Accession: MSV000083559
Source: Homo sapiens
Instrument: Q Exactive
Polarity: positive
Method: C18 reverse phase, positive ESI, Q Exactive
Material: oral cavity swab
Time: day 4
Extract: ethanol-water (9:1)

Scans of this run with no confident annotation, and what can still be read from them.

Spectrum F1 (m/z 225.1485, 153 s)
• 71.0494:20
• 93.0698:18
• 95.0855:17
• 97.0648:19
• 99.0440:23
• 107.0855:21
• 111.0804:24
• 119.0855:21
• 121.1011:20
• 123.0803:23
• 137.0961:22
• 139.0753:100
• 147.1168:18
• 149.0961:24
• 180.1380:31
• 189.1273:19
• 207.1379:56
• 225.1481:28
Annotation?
Ion C13H21O3+, likely [M+H]+ of C13H20O3; structure open. Confidence 0.75.
Annotated peaks: 71.0494 C4H7O+; 93.0698 C7H9+; 95.0855 C7H11+; 97.0648 C6H9O+; 99.0440 C5H7O2+; 107.0855 C8H11+; 111.0804 C7H11O+; 119.0855 C9H11+; 137.0961 C9H13O+ (C4H8O2 lost); 139.0753 C8H11O2+ (C5H10O lost); 147.1168 C11H15+ (C2H6O3 lost); 149.0961 C10H13O+ (C3H8O2 lost); 189.1273 C13H17O+ (2 H2O lost); 207.1379 C13H19O2+ (H2O lost); 225.1481 precursor

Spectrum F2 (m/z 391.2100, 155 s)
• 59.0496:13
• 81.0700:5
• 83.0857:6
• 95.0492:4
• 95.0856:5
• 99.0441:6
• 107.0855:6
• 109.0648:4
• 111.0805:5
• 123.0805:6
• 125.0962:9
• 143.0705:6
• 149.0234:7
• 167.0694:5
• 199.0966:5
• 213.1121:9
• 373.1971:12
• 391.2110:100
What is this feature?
Best ion formula, uncertain: C22H31O6+. A better scan would help confirm this. Confidence 0.77.
Annotated peaks: 59.0496 C3H7O+; 81.0700 C6H9+; 83.0857 C6H11+; 95.0492 C6H7O+; 95.0856 C7H11+; 99.0441 C5H7O2+; 107.0855 C8H11+; 109.0648 C7H9O+; 111.0805 C7H11O+; 143.0705 C7H11O3+; 149.0234 C8H5O3+; 167.0694 C9H11O3+; 199.0966 C10H15O4+; 213.1121 C11H17O4+; 391.2110 precursor

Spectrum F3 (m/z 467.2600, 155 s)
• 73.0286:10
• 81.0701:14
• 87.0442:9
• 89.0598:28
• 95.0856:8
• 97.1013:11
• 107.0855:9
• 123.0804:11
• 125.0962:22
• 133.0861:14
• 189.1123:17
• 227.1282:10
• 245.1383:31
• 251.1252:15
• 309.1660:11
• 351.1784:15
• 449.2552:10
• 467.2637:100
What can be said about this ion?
By mass alone: 107.0855 C8H11+, 97.1013 C7H13+, 95.0856 C7H11+, 89.0598 C4H9O2+, 87.0442 C4H7O2+, 81.0701 C6H9+, 73.0286 C3H5O2+. Commonly read as 89.0598 (polyethylene glycol unit), though other structures fit. Formula candidates: C20H39N2O10+, score 0.18. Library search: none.

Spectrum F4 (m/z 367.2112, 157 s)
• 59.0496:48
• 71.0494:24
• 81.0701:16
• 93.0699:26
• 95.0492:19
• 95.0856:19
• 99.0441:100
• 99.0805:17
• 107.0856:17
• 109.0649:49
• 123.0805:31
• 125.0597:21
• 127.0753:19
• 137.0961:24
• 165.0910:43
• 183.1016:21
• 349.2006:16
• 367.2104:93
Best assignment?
Ion C20H31O6+, likely [M+H]+ of C20H30O6; structure open. A better scan would help confirm this. Confidence 0.80.
Annotated peaks: 59.0496 C3H7O+; 71.0494 C4H7O+; 81.0701 C6H9+; 93.0699 C7H9+; 95.0492 C6H7O+; 95.0856 C7H11+; 99.0441 C5H7O2+; 99.0805 C6H11O+; 107.0856 C8H11+; 109.0649 C7H9O+; 125.0597 C7H9O2+; 127.0753 C7H11O2+; 137.0961 C9H13O+; 165.0910 C10H13O2+; 183.1016 C10H15O3+; 349.2006 C20H29O5+ (H2O lost); 367.2104 precursor

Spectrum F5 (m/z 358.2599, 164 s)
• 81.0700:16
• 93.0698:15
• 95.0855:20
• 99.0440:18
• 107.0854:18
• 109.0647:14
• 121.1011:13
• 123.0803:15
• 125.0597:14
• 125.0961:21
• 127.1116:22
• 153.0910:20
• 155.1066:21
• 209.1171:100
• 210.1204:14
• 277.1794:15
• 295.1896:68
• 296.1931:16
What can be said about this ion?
Ion C19H36NO5+, likely [M+NH4]+ of C19H32O5; structure open. A better scan would help confirm this. Confidence 0.81.
Annotated peaks: 81.0700 C6H9+; 93.0698 C7H9+; 95.0855 C7H11+; 99.0440 C5H7O2+; 107.0854 C8H11+; 109.0647 C7H9O+; 125.0597 C7H9O2+; 127.1116 C8H15O+; 153.0910 C9H13O2+; 155.1066 C9H15O2+; 277.1794 C17H25O3+ (C2H11NO2 lost); 295.1896 C17H27O4+ (C2H9NO lost)

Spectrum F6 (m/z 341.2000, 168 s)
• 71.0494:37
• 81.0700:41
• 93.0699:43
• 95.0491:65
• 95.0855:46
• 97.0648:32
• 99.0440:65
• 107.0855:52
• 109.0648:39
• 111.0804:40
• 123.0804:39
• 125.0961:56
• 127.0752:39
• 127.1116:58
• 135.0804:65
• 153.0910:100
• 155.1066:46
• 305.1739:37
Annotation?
By mass alone: 107.0855 C8H11+, 95.0855 C7H11+, 93.0699 C7H9+, 81.0700 C6H9+. Formula: undetermined. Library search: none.

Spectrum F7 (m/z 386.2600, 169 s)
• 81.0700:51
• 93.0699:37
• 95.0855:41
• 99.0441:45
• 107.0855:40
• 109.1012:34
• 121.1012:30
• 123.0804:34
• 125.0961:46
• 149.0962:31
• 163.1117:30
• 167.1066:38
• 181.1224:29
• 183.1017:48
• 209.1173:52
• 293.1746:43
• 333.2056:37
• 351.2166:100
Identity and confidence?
By mass alone: 109.1012 C8H13+, 107.0855 C8H11+, 95.0855 C7H11+, 93.0699 C7H9+, 81.0700 C6H9+. Formula: undetermined. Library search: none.

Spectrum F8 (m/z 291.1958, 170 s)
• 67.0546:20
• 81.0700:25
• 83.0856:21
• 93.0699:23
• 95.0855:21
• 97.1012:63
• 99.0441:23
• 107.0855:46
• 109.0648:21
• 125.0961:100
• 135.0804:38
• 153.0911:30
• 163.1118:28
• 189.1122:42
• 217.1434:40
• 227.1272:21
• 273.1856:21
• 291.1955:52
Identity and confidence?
The ion is C18H27O3+. A better scan would help confirm this. Confidence 0.94.
Annotated peaks: 67.0546 C5H7+; 81.0700 C6H9+; 83.0856 C6H11+; 93.0699 C7H9+; 95.0855 C7H11+; 97.1012 C7H13+; 99.0441 C5H7O2+; 107.0855 C8H11+; 109.0648 C7H9O+; 135.0804 C9H11O+; 153.0911 C9H13O2+; 163.1118 C11H15O+; 273.1856 C18H25O2+ (H2O lost); 291.1955 precursor

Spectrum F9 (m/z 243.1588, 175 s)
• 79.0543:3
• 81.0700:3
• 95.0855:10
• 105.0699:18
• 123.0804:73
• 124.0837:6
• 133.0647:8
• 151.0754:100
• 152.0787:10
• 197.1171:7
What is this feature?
Ion C13H23O4+, likely [M+H]+ of C13H22O4; structure open. Much of the strong signal is not assigned to this ion.

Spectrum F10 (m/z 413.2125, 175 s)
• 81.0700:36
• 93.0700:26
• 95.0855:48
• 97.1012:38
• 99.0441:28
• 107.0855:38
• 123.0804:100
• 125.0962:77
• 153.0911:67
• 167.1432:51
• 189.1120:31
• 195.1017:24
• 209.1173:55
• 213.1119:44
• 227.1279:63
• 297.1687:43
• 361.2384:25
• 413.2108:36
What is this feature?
Best ion formula, uncertain: C19H34NaO8+. A better scan would help confirm this. Confidence 0.62.
Annotated peaks: 81.0700 C6H9+; 93.0700 C7H9+; 95.0855 C7H11+; 97.1012 C7H13+; 99.0441 C5H7O2+; 107.0855 C8H11+; 153.0911 C9H13O2+; 167.1432 C11H19O+; 189.1120 C9H17O4+; 195.1017 C11H15O3+; 209.1173 C12H17O3+; 213.1119 C11H17O4+; 227.1279 C12H19O4+; 413.2108 precursor

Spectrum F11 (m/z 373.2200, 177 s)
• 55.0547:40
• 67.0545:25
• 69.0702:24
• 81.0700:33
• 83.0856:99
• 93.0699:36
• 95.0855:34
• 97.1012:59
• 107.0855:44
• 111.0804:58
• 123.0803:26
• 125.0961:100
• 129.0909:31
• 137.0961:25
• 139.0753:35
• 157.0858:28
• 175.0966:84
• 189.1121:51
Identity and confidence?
Best ion formula, uncertain: C19H33O7+. A better scan would help confirm this. Confidence 0.85.
Annotated peaks: 55.0547 C4H7+; 67.0545 C5H7+; 69.0702 C5H9+; 81.0700 C6H9+; 83.0856 C6H11+; 93.0699 C7H9+; 95.0855 C7H11+; 97.1012 C7H13+; 107.0855 C8H11+; 111.0804 C7H11O+; 129.0909 C7H13O2+; 137.0961 C9H13O+; 139.0753 C8H11O2+; 157.0858 C8H13O3+; 175.0966 C8H15O4+; 189.1121 C9H17O4+

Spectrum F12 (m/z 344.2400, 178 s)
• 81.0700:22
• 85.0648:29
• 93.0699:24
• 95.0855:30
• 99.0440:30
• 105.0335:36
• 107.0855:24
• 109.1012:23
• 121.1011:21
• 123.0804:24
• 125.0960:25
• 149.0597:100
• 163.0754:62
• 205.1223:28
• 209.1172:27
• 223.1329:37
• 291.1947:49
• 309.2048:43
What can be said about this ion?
Ion C18H34NO5+, likely [M+NH4]+ of C18H30O5; structure open. A better scan would help confirm this. Confidence 0.86.
Annotated peaks: 81.0700 C6H9+; 85.0648 C5H9O+; 93.0699 C7H9+; 95.0855 C7H11+; 99.0440 C5H7O2+; 105.0335 C7H5O+; 107.0855 C8H11+; 109.1012 C8H13+; 149.0597 C9H9O2+; 163.0754 C10H11O2+; 291.1947 C18H27O3+ (2 H2O + NH3 lost); 309.2048 C18H29O4+ (H2O + NH3 lost)

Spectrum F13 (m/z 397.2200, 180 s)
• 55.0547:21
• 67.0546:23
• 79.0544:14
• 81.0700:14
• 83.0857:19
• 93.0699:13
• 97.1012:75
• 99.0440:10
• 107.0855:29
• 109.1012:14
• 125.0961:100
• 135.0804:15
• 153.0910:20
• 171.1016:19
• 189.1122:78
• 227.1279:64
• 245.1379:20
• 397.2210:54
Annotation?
Best ion formula, uncertain: C19H34NaO7+. The call may need more than this one scan. Confidence 0.55.
Annotated peaks: 55.0547 C4H7+; 67.0546 C5H7+; 79.0544 C6H7+; 81.0700 C6H9+; 83.0857 C6H11+; 93.0699 C7H9+; 97.1012 C7H13+; 99.0440 C5H7O2+; 107.0855 C8H11+; 109.1012 C8H13+; 135.0804 C9H11O+; 153.0910 C9H13O2+; 171.1016 C9H15O3+; 189.1122 C9H17O4+; 227.1279 C12H19O4+; 245.1379 C12H21O5+; 397.2210 precursor

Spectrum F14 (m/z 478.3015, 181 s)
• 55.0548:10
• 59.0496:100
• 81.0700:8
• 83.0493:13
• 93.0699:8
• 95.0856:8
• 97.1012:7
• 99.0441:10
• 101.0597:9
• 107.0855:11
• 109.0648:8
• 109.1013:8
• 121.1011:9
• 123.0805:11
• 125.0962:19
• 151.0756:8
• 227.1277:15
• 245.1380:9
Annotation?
Ion C23H44NO9+, likely [M+NH4]+ of C23H40O9; structure open. Confidence 0.87.
Annotated peaks: 55.0548 C4H7+; 59.0496 C3H7O+; 81.0700 C6H9+; 83.0493 C5H7O+; 93.0699 C7H9+; 95.0856 C7H11+; 97.1012 C7H13+; 99.0441 C5H7O2+; 101.0597 C5H9O2+; 107.0855 C8H11+; 109.0648 C7H9O+; 109.1013 C8H13+; 151.0756 C9H11O2+; 227.1277 C12H19O4+; 245.1380 C12H21O5+

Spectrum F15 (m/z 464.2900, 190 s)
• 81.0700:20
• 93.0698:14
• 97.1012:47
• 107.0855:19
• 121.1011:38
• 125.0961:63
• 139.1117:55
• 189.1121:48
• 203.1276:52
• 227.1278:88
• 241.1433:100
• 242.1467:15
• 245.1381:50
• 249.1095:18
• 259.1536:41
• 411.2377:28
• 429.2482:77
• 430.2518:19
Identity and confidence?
By mass alone: 107.0855 C8H11+, 97.1012 C7H13+, 93.0698 C7H9+, 81.0700 C6H9+. Formula: undetermined. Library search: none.
